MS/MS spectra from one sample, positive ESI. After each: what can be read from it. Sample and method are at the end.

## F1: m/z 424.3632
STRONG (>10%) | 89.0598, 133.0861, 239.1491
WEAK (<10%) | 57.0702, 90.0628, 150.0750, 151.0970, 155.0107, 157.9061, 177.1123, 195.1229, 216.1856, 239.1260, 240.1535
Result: Likely Laureth-5, CCCCCCCCCCCCOCCOCCOCCOCCOCCO or a close isomer (C22H46O6, [M+NH4]+). Observed at 418 s.
Fragment ions: 239.1491 C10H23O6+
Structure candidates for C22H46O6 [M+NH4]+, most likely first: Laureth-5, CCCCCCCCCCCCOCCOCCOCCOCCOCCO: 0.49; CCCCCCCCCCC(C)OCCOCCOCCOCCOCCO: 0.17; CCCCCCCCCC(CC)OCCOCCOCCOCCOCCO: 0.09; CCCCCCCC(CCCC)OCCOCCOCCOCCOCCO: 0.04; other: 0.21

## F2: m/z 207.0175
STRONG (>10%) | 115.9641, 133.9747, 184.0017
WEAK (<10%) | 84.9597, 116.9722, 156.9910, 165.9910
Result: Likely inorganic or metal-containing ion. A better scan would help confirm this. Observed at 419 s.

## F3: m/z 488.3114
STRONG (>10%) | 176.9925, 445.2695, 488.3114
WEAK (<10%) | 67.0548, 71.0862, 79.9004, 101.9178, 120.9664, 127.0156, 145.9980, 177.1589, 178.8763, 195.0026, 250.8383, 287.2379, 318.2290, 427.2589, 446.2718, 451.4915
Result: Probably LPE O-18:1, C23H48NO6P, as [M+Na]+. Observed at 420 s.
Fragment ions: 488.3114 precursor; 445.2695 C21H43NaO6P+ (C2H5N lost); 427.2589 C21H41NaO5P+ (C2H7NO lost); 176.9925 C3H7NaO5P+

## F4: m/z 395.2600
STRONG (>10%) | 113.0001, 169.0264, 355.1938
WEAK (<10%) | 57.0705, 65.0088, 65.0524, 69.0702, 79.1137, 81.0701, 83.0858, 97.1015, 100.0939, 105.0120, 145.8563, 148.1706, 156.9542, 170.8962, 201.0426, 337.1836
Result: Fragments with one fitting formula: 97.1015 C7H13+, 83.0858 C6H11+, 81.0701 C6H9+, 69.0702 C5H9+, 57.0705 C4H9+. No confident formula. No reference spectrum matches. Observed at 420 s.

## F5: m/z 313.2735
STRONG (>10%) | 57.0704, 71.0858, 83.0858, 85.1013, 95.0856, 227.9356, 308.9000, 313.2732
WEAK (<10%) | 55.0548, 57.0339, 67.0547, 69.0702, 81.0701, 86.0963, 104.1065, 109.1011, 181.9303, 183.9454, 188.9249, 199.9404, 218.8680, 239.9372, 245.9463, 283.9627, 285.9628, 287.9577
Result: Ion formula C19H37O3+; adduct and structure open. Observed at 421 s.
Fragment ions: 313.2732 precursor; 109.1011 C8H13+; 95.0856 C7H11+; 85.1013 C6H13+; 83.0858 C6H11+; 81.0701 C6H9+; 71.0858 C5H11+; 69.0702 C5H9+; 67.0547 C5H7+; 57.0704 C4H9+; 57.0339 C3H5O+; 55.0548 C4H7+

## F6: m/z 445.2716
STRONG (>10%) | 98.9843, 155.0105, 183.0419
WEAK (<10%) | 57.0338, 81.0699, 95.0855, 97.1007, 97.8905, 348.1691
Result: Formula candidates: C23H42O6P+ (score 0.66, explains 95%); C28H38NaO3+ (score 0.10, explains 95%); C25H42KO4+ (score 0.09, explains 95%). The first would be C23H41O6P as [M+H]+. Under C23H42O6P+: peaks explained: 183.0419 C5H12O5P+, 155.0105 C3H8O5P+, 98.9843 H4O4P+, 95.0855 C7H11+, 81.0699 C6H9+. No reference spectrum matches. Observed at 421 s.

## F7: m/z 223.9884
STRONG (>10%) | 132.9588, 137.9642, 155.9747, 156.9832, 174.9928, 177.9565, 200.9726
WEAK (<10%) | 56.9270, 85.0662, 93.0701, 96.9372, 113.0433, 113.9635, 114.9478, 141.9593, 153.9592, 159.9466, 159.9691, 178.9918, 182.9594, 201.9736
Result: Likely inorganic or metal-containing ion. Observed at 422 s.

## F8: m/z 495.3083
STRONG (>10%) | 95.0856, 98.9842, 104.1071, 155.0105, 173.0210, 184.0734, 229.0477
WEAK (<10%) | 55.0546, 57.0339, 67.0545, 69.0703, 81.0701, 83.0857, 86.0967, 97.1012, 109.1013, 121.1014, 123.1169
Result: C24H48O8P+; most likely C24H47O8P as [M+H]+. No structure assigned. Observed at 423 s.
Fragment ions: 229.0477 C6H14O7P+; 184.0734 C9H12O4+•; 173.0210 C3H10O6P+; 155.0105 C3H8O5P+; 109.1013 C8H13+; 98.9842 H4O4P+; 97.1012 C7H13+; 95.0856 C7H11+; 83.0857 C6H11+; 81.0701 C6H9+; 69.0703 C5H9+

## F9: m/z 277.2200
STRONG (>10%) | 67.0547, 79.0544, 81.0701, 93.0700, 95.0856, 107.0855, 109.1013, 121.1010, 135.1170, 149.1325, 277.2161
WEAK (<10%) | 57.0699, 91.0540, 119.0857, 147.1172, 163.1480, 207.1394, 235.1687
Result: Fragments with one fitting formula: 67.0547 C5H7+, 57.0699 C4H9+. Formula candidates: C15H33O2S+ (score 0.19, explains 94%). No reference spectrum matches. Observed at 424 s.

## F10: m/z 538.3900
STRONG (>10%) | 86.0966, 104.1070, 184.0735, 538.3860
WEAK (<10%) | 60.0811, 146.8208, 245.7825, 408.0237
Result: Tentatively the lipid LPC 19:0 (C27H56NO7P, [M+H]+). Observed at 425 s.
Fragment ions: 538.3860 precursor; 184.0735 C5H15NO4P+; 104.1070 C5H14NO+; 86.0966 C5H12N+

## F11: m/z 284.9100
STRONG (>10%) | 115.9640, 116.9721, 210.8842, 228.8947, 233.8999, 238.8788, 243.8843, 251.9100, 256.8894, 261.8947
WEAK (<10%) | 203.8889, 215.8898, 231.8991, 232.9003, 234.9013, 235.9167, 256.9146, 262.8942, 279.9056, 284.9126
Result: Likely inorganic or metal-containing ion. Observed at 425 s.

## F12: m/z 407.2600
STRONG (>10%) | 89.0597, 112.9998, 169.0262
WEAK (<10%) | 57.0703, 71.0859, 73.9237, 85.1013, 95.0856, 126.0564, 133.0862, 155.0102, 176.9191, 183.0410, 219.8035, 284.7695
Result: Fragments with one fitting formula: 89.0597 C4H9O2+, 71.0859 C5H11+, 57.0703 C4H9+. No confident formula. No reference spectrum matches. Observed at 426 s.

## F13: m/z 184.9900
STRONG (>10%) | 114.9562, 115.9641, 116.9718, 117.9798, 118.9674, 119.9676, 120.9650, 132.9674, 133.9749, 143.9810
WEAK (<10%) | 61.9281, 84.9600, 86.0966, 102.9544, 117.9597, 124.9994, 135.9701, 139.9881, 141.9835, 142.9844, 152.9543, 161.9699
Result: Likely inorganic or metal-containing ion. Observed at 426 s.

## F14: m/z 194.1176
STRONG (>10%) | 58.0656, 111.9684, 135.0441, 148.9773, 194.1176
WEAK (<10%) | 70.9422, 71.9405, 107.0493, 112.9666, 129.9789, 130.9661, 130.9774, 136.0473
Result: C11H16NO2+; most likely C11H16NO2 as [M]+. No structure assigned. Observed at 426 s.
Fragment ions: 194.1176 precursor; 135.0441 C8H7O2+ (C3H9N lost); 58.0656 C3H8N+
Structure candidates for C11H16NO2 [M]+, most likely first: (4-carboxyphenyl)methyl-trimethylazanium, C[N+](C)(C)Cc1ccc(C(=O)O)cc1: 0.52; other: 0.48

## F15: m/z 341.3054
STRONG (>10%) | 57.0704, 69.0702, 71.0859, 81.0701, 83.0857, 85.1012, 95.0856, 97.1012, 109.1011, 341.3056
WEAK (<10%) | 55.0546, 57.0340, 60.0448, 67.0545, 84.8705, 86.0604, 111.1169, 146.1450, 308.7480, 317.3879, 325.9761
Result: Probably MG 18:0, C21H42O4, as [M+H-H2O]+. Observed at 429 s.
Fragment ions: 341.3056 precursor; 111.1169 C8H15+; 109.1011 C8H13+; 97.1012 C7H13+; 95.0856 C7H11+; 85.1012 C6H13+; 83.0857 C6H11+; 81.0701 C6H9+; 71.0859 C5H11+; 69.0702 C5H9+; 67.0545 C5H7+; 57.0704 C4H9+; 57.0340 C3H5O+; 55.0546 C4H7+

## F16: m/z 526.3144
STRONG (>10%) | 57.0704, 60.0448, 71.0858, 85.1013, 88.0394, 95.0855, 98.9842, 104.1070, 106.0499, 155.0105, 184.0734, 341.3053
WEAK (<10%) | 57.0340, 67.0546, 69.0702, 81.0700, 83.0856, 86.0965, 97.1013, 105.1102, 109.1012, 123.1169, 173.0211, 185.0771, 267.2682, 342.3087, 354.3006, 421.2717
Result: Tentatively the lipid LPS 18:0 (C24H48NO9P, [M+H]+). Observed at 431 s.
Fragment ions: 421.2717 C21H42O6P+; 354.3006 C21H40NO3+; 341.3053 C21H41O3+; 267.2682 C18H35O+; 184.0734 C5H15NO4P+; 173.0211 C3H10O6P+; 155.0105 C3H8O5P+; 109.1012 C8H13+; 106.0499 C3H8NO3+; 104.1070 C5H14NO+; 98.9842 H4O4P+; 97.1013 C7H13+; 95.0855 C7H11+; 88.0394 C3H6NO2+; 85.1013 C6H13+; 83.0856 C6H11+; 81.0700 C6H9+; 71.0858 C5H11+; 60.0448 C2H6NO+; 57.0704 C4H9+

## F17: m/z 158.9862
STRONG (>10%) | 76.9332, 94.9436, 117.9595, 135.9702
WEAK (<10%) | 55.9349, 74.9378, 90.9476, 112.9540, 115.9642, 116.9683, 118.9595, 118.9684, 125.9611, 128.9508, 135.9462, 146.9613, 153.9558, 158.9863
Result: Likely inorganic or metal-containing ion. Observed at 431 s.

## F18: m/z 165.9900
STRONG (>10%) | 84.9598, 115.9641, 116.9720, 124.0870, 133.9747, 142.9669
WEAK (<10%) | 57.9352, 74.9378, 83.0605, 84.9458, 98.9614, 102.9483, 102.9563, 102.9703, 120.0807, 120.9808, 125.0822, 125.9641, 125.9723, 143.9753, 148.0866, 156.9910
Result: Likely inorganic or metal-containing ion. Observed at 433 s.

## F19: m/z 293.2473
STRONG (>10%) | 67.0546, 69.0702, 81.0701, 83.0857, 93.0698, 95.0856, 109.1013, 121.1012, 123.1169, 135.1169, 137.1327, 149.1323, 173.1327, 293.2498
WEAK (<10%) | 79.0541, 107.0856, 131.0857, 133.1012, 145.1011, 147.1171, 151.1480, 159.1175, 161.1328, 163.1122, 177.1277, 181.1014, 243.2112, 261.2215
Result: Tentatively the lipid FA 18:3 methyl ester (C19H32O2, [M+H]+). Observed at 433 s.
Fragment ions: 293.2498 precursor; 261.2215 C18H29O+ (CH4O lost); 243.2112 C18H27+ (CH6O2 lost); 177.1277 C12H17O+; 163.1122 C11H15O+; 161.1328 C12H17+; 159.1175 C12H15+; 151.1480 C11H19+; 149.1323 C11H17+; 147.1171 C11H15+; 145.1011 C11H13+; 137.1327 C10H17+; 135.1169 C10H15+; 133.1012 C10H13+; 131.0857 C10H11+; 123.1169 C9H15+; 121.1012 C9H13+; 109.1013 C8H13+; 107.0856 C8H11+; 95.0856 C7H11+; 93.0698 C7H9+; 83.0857 C6H11+; 81.0701 C6H9+; 79.0541 C6H7+; 69.0702 C5H9+; 67.0546 C5H7+

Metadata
Organism or sample type: Mus musculus
MS platform: Q Exactive
Study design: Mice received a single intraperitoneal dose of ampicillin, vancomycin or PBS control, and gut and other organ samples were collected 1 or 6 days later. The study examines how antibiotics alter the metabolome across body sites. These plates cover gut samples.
Extract: methanol-water (1:1)
Method: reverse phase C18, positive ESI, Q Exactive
Material: caecum
Dataset: ABX 3D Mouse Plates 1-16
Tags: 3DMouse
